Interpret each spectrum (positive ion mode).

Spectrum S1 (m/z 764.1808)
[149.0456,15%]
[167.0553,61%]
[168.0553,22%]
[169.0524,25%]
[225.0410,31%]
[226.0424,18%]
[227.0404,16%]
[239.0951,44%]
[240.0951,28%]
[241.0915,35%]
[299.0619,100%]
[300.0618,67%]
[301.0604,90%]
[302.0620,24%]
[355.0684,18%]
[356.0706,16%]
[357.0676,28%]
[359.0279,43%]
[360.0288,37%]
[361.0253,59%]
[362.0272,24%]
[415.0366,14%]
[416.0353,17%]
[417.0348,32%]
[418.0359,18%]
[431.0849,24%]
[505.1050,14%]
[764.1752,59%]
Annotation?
Fragments with one fitting formula: 168.0553 C10H6N3+, 149.0456 C6H5N4O+. Retention time: 596 s.

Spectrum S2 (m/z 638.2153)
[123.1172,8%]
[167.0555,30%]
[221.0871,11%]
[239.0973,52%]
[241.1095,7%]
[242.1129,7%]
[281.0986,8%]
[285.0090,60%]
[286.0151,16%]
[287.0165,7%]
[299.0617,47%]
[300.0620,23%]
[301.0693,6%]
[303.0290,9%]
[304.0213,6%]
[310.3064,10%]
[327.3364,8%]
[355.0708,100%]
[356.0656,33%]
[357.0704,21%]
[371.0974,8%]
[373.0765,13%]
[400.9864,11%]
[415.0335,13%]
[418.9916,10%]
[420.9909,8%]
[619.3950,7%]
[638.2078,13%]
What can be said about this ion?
Likely siloxane background ion. Retention time: 606 s.

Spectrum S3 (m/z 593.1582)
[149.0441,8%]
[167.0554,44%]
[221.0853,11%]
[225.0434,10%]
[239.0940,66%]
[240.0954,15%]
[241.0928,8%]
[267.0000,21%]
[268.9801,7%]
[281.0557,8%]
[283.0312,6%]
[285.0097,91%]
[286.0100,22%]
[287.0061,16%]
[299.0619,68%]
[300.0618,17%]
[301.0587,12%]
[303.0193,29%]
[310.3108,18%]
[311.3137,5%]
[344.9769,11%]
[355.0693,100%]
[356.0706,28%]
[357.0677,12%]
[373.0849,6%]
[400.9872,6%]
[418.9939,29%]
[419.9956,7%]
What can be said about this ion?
Likely siloxane background ion. Retention time: 607 s.

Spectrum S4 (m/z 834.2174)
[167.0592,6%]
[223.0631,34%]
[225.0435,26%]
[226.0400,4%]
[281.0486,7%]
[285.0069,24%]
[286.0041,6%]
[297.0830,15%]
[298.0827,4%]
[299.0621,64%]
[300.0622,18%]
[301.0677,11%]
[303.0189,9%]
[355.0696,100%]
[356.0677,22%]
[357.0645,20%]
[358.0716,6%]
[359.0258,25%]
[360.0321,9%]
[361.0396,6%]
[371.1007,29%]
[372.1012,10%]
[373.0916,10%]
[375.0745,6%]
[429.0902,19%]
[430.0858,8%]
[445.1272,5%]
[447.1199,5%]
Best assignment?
Likely siloxane background ion. Retention time: 615 s.

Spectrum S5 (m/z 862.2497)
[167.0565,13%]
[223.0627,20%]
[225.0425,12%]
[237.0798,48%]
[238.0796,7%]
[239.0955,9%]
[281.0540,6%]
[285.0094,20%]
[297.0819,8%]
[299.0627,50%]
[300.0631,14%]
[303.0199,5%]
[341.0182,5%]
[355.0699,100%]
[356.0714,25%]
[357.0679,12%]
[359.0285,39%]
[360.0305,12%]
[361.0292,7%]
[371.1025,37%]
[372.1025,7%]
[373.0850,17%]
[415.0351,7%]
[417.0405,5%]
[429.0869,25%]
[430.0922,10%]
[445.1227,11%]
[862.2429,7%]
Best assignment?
Likely siloxane background ion. Retention time: 617 s.

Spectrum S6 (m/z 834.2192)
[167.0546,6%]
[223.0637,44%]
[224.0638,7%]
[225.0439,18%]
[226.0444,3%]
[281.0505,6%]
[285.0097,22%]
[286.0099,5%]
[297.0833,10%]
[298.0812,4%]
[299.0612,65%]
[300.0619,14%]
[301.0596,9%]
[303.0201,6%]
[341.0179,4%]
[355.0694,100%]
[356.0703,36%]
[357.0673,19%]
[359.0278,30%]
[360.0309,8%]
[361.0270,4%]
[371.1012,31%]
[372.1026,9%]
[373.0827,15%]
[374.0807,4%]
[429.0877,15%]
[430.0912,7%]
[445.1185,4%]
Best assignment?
Likely siloxane background ion. Retention time: 618 s.

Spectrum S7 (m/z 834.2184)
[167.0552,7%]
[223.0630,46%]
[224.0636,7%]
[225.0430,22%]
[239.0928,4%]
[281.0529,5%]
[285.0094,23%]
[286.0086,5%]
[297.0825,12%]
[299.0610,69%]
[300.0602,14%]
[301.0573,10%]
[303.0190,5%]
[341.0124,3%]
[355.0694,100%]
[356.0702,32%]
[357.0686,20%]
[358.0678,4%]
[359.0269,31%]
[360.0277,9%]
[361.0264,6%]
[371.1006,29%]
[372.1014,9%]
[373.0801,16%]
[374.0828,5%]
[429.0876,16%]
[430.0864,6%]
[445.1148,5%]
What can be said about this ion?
Likely siloxane background ion. Retention time: 619 s.

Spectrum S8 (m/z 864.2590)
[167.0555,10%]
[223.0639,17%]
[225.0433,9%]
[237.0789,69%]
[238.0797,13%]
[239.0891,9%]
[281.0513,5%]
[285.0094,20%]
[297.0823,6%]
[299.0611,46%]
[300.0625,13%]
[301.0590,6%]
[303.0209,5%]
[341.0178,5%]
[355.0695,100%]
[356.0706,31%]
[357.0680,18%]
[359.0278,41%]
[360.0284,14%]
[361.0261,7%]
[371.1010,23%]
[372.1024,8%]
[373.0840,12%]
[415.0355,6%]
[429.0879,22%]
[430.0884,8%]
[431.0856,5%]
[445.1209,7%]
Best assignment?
Likely siloxane background ion. Retention time: 620 s.

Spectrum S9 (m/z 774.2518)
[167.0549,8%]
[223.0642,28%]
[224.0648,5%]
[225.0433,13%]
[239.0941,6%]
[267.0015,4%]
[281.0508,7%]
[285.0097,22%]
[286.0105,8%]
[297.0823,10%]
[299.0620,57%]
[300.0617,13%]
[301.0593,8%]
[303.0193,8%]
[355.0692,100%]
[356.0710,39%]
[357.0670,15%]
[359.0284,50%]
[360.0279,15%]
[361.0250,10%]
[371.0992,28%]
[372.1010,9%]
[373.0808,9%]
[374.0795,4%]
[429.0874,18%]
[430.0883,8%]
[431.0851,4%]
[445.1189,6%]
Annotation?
Likely siloxane background ion. Retention time: 620 s.

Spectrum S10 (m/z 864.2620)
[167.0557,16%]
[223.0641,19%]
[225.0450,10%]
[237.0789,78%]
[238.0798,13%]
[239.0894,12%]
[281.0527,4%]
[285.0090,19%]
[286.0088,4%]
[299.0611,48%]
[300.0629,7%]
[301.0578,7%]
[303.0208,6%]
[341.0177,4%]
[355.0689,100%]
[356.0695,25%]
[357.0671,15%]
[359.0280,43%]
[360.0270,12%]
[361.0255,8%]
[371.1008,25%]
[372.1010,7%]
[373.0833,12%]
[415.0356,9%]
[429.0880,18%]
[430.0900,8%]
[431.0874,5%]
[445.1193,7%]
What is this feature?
Likely siloxane background ion. Retention time: 621 s.

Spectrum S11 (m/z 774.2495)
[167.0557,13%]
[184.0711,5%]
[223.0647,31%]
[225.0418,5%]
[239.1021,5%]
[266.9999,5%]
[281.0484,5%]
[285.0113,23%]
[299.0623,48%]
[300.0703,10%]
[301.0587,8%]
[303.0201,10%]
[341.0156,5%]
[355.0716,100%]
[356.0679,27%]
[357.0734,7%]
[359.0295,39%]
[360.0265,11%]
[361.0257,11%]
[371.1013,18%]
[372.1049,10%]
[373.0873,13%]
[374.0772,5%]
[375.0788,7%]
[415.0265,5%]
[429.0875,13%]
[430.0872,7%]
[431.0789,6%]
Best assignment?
Likely siloxane background ion. Retention time: 622 s.

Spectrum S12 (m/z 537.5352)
[281.2947,15%] C18H37N2+
[282.2788,100%] C18H36NO+
[283.2811,19%]
[284.2880,3%]
[299.0588,1%]
[299.3051,14%] C18H39N2O+
[300.3072,2%]
[310.3114,1%]
Annotation?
[M+H]+ of C34H68N2O2; a weak lead is N-[2-(hexadecanoylamino)ethyl]hexadecanamide, CCCCCCCCCCCCCCCC(=O)NCCNC(=O)CCCCCCCCCCCCCCC or something close to it. Retention time: 624 s.
Chance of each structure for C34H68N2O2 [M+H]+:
  N-[2-(hexadecanoylamino)ethyl]hexadecanamide, CCCCCCCCCCCCCCCC(=O)NCCNC(=O)CCCCCCCCCCCCCCC: 0.68
  something else: 0.32

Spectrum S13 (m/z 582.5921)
[149.0951,1%]
[256.2652,1%]
[281.2948,21%] C18H37N2+
[282.2795,100%] C18H36NO+
[283.2799,15%]
[284.2974,3%]
[299.3050,24%] C18H39N2O+
[300.3136,5%]
[537.5404,3%]
[538.5237,1%]
Which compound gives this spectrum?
Likely N-[2-(hexadecanoylamino)ethyl]octadecanamide, CCCCCCCCCCCCCCCCCC(=O)NCCNC(=O)CCCCCCCCCCCCCCC or a close isomer (C36H72N2O2, [M+NH4]+). Retention time: 626 s.
Chance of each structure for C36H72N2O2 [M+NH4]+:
  N-[2-(hexadecanoylamino)ethyl]octadecanamide, CCCCCCCCCCCCCCCCCC(=O)NCCNC(=O)CCCCCCCCCCCCCCC: 0.71
  something else: 0.29

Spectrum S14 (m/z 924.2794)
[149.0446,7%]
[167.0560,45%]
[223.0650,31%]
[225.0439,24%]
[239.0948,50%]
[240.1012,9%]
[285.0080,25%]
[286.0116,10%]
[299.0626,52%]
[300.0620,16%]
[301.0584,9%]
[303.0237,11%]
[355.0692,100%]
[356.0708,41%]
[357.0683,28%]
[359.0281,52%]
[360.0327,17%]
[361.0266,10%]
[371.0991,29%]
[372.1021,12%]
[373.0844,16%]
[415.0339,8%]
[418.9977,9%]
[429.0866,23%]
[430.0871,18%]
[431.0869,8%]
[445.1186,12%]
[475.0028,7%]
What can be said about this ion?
Likely siloxane background ion. Retention time: 630 s.

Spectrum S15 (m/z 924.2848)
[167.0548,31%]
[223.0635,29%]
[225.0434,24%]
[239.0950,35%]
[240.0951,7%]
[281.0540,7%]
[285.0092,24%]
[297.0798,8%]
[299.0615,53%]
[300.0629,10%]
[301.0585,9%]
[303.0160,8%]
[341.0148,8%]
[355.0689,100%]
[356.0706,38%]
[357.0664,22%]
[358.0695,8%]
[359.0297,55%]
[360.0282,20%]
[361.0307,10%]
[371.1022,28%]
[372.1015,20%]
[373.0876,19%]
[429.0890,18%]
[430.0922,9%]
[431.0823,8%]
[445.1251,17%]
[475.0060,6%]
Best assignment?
Likely siloxane background ion. Retention time: 631 s.

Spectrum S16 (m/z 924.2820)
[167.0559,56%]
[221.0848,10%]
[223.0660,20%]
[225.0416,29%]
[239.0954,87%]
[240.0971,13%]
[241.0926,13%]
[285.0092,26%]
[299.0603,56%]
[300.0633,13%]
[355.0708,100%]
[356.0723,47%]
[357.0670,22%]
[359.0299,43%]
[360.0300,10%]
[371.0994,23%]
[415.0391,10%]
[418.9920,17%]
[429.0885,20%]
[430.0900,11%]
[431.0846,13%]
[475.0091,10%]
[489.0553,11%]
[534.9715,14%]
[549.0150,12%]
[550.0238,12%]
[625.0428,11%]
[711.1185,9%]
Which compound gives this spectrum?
Likely siloxane background ion. Retention time: 633 s.

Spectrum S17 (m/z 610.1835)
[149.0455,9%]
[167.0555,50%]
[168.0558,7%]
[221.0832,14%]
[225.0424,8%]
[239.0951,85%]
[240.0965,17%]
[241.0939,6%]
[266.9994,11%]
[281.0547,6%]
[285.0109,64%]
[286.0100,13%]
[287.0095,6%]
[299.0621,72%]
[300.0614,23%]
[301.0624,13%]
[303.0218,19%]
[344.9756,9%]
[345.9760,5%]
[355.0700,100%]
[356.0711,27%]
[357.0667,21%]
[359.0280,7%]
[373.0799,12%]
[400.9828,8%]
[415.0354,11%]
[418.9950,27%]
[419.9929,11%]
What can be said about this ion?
Likely siloxane background ion. Retention time: 638 s.

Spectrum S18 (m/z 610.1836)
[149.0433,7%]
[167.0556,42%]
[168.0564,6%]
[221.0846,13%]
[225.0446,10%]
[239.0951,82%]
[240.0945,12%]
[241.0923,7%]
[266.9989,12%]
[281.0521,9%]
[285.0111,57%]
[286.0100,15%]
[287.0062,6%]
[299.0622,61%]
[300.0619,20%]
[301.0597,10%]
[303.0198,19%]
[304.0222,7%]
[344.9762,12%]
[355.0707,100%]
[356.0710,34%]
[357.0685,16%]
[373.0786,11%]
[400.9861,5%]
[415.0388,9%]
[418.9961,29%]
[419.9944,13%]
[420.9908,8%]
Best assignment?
Likely siloxane background ion. Retention time: 639 s.

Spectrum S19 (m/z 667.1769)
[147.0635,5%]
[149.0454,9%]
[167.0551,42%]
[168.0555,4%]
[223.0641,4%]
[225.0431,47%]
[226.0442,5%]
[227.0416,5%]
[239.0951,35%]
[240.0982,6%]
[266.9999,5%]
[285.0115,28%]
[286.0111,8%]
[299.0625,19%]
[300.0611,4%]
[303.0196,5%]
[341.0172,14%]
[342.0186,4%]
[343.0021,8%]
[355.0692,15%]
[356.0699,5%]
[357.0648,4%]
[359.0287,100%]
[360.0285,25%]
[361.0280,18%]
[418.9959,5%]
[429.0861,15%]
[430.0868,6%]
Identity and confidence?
Likely siloxane background ion. Retention time: 644 s.

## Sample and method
Mass spectrometer: maXis
Study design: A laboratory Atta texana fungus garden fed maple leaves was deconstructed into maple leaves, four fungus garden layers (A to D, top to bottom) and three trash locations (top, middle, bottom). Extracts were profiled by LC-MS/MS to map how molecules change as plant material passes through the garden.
Sample: method: C18 reversed phase LC, maXis Q-TOF, ESI positive; run type: blank
Title: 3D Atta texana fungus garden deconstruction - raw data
